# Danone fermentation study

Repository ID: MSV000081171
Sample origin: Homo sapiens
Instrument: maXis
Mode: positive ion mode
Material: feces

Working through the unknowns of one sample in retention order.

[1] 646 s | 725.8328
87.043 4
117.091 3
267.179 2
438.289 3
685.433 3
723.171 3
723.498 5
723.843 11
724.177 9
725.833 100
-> Small ions: 117.091 C6H13O2+.

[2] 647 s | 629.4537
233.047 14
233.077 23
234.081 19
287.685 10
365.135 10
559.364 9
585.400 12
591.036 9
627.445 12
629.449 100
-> Best ion formula, uncertain: C37H61N2O6+. A better scan would help confirm this.

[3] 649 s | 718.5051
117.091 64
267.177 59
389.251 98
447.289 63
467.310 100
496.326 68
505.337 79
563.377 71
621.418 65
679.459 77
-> Small ions: 117.091 C6H13O2+.

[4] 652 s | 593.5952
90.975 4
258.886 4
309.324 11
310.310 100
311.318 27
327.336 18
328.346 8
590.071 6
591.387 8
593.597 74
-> [M+H]+ of C38H76N2O2; a weak lead is CCCCCCCCCCCCCCCCCC(=O)NCCNC(=O)CCCCCCCCCCCCCCCCC or something close to it. A better scan would help confirm this.
Possible structures for C38H76N2O2 [M+H]+ (probability): CCCCCCCCCCCCCCCCCC(=O)NCCNC(=O)CCCCCCCCCCCCCCCCC: 0.61; CC(C)CCCCCCCCCCCCCCC(=O)NCCNC(=O)CCCCCCCCCCCCCCC(C)C: 0.04; other: 0.35

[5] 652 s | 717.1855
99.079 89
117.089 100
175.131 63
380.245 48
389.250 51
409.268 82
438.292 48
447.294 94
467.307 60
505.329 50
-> Unknown.

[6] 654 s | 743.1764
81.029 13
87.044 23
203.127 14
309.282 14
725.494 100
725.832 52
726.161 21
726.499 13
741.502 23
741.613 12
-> Small ions: 87.044 C4H7O2+.

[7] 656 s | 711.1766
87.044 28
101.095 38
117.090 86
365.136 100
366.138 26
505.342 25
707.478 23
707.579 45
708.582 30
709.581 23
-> Small ions: 87.044 C4H7O2+.

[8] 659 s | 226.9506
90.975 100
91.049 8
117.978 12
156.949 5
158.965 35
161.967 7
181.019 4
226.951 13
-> Reads as inorganic or metal-containing ion.

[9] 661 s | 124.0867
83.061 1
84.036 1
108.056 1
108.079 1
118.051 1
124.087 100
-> Fragment formulas: 108.056 C5H6N3+, 83.061 C4H7N2+. Best ion formula, uncertain: C6H10N3+.

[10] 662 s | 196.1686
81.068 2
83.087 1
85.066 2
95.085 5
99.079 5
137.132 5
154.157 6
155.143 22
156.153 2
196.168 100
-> Precursor loses C2H2O to 154.157. Best ion formula, uncertain: C12H22NO+. A better scan would help confirm this.

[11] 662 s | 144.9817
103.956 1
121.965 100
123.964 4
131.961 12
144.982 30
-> Reads as inorganic or metal-containing ion.

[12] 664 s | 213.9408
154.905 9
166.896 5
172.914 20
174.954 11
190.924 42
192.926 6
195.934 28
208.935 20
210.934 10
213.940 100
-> Reads as inorganic or metal-containing ion.

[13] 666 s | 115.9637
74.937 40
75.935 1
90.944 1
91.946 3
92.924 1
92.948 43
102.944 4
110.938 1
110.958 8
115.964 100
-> Reads as inorganic or metal-containing ion.

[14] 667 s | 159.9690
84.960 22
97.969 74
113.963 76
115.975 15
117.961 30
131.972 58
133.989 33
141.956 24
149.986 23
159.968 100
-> Reads as inorganic or metal-containing ion.

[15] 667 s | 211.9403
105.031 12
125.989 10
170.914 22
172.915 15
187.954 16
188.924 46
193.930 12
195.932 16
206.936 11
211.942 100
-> Reads as inorganic or metal-containing ion.

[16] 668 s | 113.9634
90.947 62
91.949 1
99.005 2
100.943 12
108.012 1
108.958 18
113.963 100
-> Reads as inorganic or metal-containing ion.

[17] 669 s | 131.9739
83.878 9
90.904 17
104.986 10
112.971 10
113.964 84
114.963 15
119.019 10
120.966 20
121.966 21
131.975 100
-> Reads as inorganic or metal-containing ion.

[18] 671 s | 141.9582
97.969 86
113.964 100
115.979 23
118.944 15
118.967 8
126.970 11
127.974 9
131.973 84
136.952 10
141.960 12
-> Reads as inorganic or metal-containing ion.

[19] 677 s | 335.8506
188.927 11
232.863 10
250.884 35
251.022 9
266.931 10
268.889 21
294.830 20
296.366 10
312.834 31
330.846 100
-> Reads as inorganic or metal-containing ion.

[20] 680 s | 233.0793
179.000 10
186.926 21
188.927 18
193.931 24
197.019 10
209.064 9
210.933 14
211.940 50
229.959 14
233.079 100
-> Best ion formula, uncertain: C11H14NaO4+. Another ion of the same compound would help confirm this. Much of the strong signal is not assigned to this ion.

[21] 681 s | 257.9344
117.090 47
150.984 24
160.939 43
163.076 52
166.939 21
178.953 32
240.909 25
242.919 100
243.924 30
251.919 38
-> Reads as inorganic or metal-containing ion.

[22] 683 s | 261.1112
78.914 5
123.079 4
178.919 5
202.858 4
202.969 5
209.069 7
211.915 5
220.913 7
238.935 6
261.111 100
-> Best ion formula, uncertain: C15H17O4+. A better scan would help confirm this.

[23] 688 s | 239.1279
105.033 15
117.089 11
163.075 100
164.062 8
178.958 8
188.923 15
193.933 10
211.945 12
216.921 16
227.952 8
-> Assigned ions: 163.075 C10H11O2+, 105.033 C7H5O+. Best ion formula, uncertain: C13H19O4+.

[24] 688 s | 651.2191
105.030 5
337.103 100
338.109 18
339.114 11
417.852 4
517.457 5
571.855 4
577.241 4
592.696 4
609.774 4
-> Peaks explained: 337.103 C18H18NaO5+, 105.030 C5H6NaO+. Best ion formula, uncertain: C36H36NaO10+.

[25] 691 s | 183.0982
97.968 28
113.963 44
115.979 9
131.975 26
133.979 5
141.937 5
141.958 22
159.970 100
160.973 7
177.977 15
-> Reads as inorganic or metal-containing ion.

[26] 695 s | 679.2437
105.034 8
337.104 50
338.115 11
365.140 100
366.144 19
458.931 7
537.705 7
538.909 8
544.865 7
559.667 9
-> Likely formula C35H34N8O5S ([M+H]+, ion C35H35N8O5S+). A better scan would help confirm this.
Possible structures for C35H34N8O5S [M+H]+ (probability): [C-]#[N+]C(=Cc1cc2c(s1)-c1ccc(N(C)CCOC(=O)NCc3ccc(COc4nc(N)nc5nc[nH]c45)cc3)cc1C2(C)C)C(=O)OC: 0.16; COC(=O)C(C#N)=Cc1cc2c(s1)-c1ccc(N(C)CCOC(=O)NCc3ccc(COc4nc(N)nc5nc[nH]c45)cc3)cc1C2(C)C: 0.06; other: 0.78

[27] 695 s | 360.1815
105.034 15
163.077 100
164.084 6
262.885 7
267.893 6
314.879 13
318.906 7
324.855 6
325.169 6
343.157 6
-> Best ion formula, uncertain: C20H26NO5+. A better scan would help confirm this.

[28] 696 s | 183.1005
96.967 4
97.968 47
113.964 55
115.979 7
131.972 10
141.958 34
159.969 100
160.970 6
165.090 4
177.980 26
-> Reads as inorganic or metal-containing ion.

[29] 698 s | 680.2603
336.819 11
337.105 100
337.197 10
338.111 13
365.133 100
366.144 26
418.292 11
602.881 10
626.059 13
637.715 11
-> Ranked ion formulas (unconfirmed): C38H38N3O9+ (48% of fragment height).

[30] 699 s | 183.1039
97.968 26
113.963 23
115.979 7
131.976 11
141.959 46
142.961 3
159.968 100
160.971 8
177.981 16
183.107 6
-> Reads as inorganic or metal-containing ion.

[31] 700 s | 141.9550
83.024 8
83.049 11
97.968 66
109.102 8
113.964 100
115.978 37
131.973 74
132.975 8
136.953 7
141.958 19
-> Reads as inorganic or metal-containing ion.

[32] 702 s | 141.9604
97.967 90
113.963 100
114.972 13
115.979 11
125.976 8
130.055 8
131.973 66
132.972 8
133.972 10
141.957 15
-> Reads as inorganic or metal-containing ion.

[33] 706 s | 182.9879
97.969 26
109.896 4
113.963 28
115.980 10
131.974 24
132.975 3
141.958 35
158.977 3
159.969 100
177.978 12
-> Reads as inorganic or metal-containing ion.

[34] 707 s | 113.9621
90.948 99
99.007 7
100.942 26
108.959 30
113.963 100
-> Reads as inorganic or metal-containing ion. A better scan would help confirm this.
